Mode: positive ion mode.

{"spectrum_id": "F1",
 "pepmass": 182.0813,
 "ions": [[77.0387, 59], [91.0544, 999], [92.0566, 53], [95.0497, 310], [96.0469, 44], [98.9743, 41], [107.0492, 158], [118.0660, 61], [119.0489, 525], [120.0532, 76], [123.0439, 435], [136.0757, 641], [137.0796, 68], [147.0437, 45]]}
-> Losses from the precursor: CH2O2 to 136.0757, C2H5NO2 to 107.0492. [M+H]+ of C9H11NO3, probably Tyrosine, NC(Cc1ccc(O)cc1)C(=O)O. Likely class: Carboxylic acids and derivatives. (p = 0.89). RT = 0.3 min.
Possible structures for C9H11NO3 [M+H]+ (probability): Tyrosine, NC(Cc1ccc(O)cc1)C(=O)O, p=0.89; none of these, p=0.11

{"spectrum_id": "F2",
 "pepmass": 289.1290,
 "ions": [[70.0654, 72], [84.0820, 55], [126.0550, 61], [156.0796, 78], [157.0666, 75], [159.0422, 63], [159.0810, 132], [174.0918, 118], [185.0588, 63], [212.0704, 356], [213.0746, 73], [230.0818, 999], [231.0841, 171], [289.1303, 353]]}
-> Tentative composition C14H17N4O3+. This scan alone may not settle the call. (p = 0.81). RT = 0.8 min

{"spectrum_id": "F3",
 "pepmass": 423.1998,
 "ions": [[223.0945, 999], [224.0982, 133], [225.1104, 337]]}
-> Tentative composition C20H32NaO8+. Likely class: Macrolides and analogues. (p = 0.86). RT = 1.9 min

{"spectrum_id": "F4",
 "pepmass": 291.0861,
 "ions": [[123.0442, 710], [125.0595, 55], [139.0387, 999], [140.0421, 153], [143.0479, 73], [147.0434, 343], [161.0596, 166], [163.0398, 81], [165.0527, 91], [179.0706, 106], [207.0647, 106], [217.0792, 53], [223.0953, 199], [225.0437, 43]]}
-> [M+H]+ of C15H14O6, probably epicatechin, Oc1cc(O)c2c(c1)OC(c1ccc(O)c(O)c1)C(O)C2. Likely class: Flavonoids. (p = 0.81). RT = 2.1 min.
Possible structures for C15H14O6 [M+H]+ (probability): epicatechin, Oc1cc(O)c2c(c1)OC(c1ccc(O)c(O)c1)C(O)C2, p=0.81; none of these, p=0.19

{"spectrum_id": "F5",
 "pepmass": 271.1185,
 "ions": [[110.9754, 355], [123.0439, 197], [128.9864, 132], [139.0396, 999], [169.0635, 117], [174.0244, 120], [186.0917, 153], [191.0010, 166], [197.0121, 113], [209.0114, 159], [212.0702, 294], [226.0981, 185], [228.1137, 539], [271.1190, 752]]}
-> Likely calcium adduct ion: CaC8H22N3O3Na+. (p = 0.61). RT = 2.2 min

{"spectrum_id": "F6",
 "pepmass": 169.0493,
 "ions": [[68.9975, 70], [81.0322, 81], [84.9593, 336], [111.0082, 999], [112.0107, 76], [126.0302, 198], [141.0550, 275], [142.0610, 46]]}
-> Losses from the precursor: CO to 141.0550. [M+H]+ of C8H8O4; best candidate, uncertain: 2,6-Dimethoxyquinone, COC1=CC(=O)C=C(OC)C1=O. Likely class: Organooxygen compounds. (p = 0.60). RT = 2.3 min.
Possible structures for C8H8O4 [M+H]+ (probability): 2,6-Dimethoxyquinone, COC1=CC(=O)C=C(OC)C1=O, p=0.60; 2,5-Dimethoxy-1,4-benzoquinone, COC1=CC(=O)C(OC)=CC1=O, p=0.14; 4,5-dimethoxycyclohexa-3,5-diene-1,2-dione, COC1=CC(=O)C(=O)C=C1OC, p=0.05; 3,5-dimethoxycyclohexa-3,5-diene-1,2-dione, COC1=CC(=O)C(=O)C(OC)=C1, p=0.04; none of these, p=0.17

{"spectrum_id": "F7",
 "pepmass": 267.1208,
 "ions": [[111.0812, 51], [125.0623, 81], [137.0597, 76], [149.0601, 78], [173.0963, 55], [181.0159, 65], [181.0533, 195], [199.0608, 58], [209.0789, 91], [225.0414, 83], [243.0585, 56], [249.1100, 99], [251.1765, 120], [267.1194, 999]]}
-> Losses from the precursor: H2O to 249.1100. Tentative composition C12H20NaO5+. May be an in-source fragment. RT = 3.0 min

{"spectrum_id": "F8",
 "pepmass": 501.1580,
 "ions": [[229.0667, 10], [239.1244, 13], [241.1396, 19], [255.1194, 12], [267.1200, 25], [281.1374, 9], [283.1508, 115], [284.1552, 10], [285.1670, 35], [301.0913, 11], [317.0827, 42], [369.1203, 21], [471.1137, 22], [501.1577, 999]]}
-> Tentative composition C20H30NaO13+. (p = 0.82). RT = 3.0 min

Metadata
Source: Homo sapiens
Instrument: maXis
Preparation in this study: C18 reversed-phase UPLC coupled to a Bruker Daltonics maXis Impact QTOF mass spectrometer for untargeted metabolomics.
Method: C18 RP-UPLC, Bruker maXis Impact
Title: ONR Fecal match - ONR Plasma match
